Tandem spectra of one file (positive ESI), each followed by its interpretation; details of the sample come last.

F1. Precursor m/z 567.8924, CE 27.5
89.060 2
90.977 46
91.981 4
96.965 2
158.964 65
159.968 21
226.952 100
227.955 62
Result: Likely inorganic or metal-containing ion. Confidence 0.80. tR 32.7 min.

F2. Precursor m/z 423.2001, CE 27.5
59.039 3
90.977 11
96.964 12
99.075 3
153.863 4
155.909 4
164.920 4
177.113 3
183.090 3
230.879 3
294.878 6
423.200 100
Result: Composition C20H32NaO8+; not identified further. Another ion of the same compound would help confirm this. tR 34.7 min.

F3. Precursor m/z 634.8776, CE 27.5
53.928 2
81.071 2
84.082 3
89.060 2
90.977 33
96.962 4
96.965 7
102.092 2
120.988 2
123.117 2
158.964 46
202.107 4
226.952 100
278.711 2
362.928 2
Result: Likely inorganic or metal-containing ion. Confidence 0.80. tR 27.4 min.

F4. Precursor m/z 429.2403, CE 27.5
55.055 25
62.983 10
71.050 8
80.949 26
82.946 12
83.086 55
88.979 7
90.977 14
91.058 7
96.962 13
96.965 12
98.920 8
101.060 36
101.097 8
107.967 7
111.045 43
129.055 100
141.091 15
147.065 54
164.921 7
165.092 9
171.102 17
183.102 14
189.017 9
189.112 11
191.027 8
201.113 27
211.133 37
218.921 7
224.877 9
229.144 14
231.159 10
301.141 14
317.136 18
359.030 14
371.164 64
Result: Reads as magnesium adduct ion (MgC14H37N4O9+). Confidence 0.75. tR 24.5 min.

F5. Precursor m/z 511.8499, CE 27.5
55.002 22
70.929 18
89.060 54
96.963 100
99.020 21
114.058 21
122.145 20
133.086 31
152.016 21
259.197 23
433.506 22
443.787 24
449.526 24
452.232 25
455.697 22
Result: Precursor loses C5H8 to 443.787. By mass alone: 133.086 C6H13O3+, 89.060 C4H9O2+. Possible markers: 133.086 (polyethylene glycol unit), 89.060 (polyethylene glycol unit). No confident formula. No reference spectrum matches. tR 33.8 min.

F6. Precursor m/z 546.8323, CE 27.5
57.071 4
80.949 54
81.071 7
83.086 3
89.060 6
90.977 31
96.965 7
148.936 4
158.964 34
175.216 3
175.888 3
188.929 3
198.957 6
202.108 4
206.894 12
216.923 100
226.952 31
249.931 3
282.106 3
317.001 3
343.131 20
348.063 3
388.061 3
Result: Likely inorganic or metal-containing ion. Confidence 0.80. tR 25.5 min.

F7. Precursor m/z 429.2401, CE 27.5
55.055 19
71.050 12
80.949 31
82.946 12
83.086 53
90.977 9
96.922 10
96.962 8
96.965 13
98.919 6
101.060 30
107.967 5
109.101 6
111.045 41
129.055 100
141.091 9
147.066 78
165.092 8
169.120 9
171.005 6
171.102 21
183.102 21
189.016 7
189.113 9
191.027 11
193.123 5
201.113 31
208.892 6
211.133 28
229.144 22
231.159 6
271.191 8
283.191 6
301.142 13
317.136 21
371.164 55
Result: Reads as magnesium adduct ion (MgC14H37N4O9+). Confidence 0.75. tR 27.0 min.

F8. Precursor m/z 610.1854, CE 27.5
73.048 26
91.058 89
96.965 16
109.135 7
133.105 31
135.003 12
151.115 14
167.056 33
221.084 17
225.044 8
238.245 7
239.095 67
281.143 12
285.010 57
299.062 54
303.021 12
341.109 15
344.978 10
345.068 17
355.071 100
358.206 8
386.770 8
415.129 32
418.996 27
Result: Likely siloxane background ion. Confidence 0.95. tR 25.7 min.

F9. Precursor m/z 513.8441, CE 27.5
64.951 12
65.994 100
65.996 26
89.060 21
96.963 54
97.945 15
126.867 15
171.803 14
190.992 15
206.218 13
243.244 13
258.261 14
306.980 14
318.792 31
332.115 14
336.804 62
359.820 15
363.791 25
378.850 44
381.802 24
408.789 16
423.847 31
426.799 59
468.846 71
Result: Likely inorganic or metal-containing ion. Confidence 0.65. tR 33.8 min.

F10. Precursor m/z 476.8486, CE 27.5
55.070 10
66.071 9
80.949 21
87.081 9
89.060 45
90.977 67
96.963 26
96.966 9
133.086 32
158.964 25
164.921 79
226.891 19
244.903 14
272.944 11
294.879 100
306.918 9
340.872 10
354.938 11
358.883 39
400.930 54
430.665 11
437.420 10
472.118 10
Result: Likely inorganic or metal-containing ion. Confidence 0.80. tR 33.1 min.

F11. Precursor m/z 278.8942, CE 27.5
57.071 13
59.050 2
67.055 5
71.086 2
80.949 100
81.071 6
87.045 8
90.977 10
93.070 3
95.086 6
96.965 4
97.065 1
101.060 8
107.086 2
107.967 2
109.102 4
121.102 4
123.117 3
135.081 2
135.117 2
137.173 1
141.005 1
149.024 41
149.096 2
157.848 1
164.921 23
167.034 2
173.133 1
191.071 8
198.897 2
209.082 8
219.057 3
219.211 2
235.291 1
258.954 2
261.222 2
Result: No confident formula. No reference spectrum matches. The spectrum may be mixed. tR 34.6 min.

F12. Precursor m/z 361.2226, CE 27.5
57.071 4
96.962 2
96.965 1
129.019 100 C5H5O4+
147.029 1
157.013 7 C6H5O5+
164.921 2
185.081 36 C9H13O4+
189.076 3
217.071 1
245.138 6 C12H21O5+
Result: Likely Tributyl citrate, CCCCOC(=O)CC(O)(CC(=O)OCCCC)C(=O)OCCCC (C18H32O7, [M+H]+). Class: Carboxylic acids and derivatives. Confidence 0.83. tR 25.1 min.
Ranked candidates for C18H32O7 [M+H]+: Tributyl citrate, CCCCOC(=O)CC(O)(CC(=O)OCCCC)C(=O)OCCCC 83% | tris(2-methylpropyl) 2-hydroxypropane-1,2,3-tricarboxylate, CC(C)COC(=O)CC(O)(CC(=O)OCC(C)C)C(=O)OCC(C)C 5% | something else 12%

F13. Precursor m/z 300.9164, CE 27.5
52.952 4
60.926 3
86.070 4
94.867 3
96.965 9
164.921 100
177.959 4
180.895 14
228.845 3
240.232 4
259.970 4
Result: Likely inorganic or metal-containing ion. Confidence 0.80. The spectrum may be mixed. tR 33.7 min.

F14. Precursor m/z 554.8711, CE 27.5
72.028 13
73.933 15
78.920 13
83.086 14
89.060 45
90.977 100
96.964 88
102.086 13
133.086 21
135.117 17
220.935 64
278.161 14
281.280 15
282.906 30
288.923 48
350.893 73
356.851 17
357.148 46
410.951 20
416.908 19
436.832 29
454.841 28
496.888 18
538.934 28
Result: Likely inorganic or metal-containing ion. Confidence 0.80. tR 33.8 min.

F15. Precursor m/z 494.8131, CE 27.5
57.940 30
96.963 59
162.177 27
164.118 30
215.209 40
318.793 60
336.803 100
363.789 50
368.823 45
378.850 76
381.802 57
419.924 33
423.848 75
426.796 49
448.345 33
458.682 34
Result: Likely inorganic or metal-containing ion. Confidence 0.65. tR 33.8 min.

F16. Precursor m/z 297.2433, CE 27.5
57.071 50 C4H9+
65.967 100
67.055 15 C5H7+
69.071 34 C5H9+
71.086 33 C5H11+
79.055 16 C6H7+
81.071 77 C6H9+
83.086 31 C6H11+
85.102 22 C6H13+
87.045 18 C4H7O2+
93.071 29 C7H9+
95.050 15 C6H7O+
95.086 67 C7H11+
96.965 37
103.040 14 C4H7O3+
107.086 33 C8H11+
109.102 55 C8H13+
118.117 14
119.086 13 C9H11+
121.102 76 C9H13+
123.081 16 C8H11O+
123.117 39 C9H15+
135.117 25 C10H15+
137.133 23 C10H17+
141.128 15 C9H17O+
149.097 23 C10H13O+
155.143 14 C10H19O+
161.133 14 C12H17+
163.112 18 C11H15O+
164.921 20
166.917 45
183.138 17 C11H19O2+
243.212 21 C18H27+ (loss of 3 H2O)
251.237 16 C17H31O+ (loss of CH2O2)
261.222 28 C18H29O+ (loss of 2 H2O)
279.233 62 C18H31O2+ (loss of H2O)
Result: Composition C18H33O3+; not identified further. Confidence 1.00. tR 33.0 min.

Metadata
Sample origin: Homo sapiens
Instrument: Thermo Q Exactive Orbitrap
Study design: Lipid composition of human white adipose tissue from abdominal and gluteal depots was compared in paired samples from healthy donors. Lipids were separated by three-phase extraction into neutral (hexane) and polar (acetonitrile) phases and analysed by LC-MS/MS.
This injection: extract: acetonitrile phase (polar lipids); clinical group: healthy; material: adipose tissue; sample source: Gluteal WAT; chromatography: Reversed phase; Thermo Accucore C18 (150 x 2.1mm,2.6um)
Project: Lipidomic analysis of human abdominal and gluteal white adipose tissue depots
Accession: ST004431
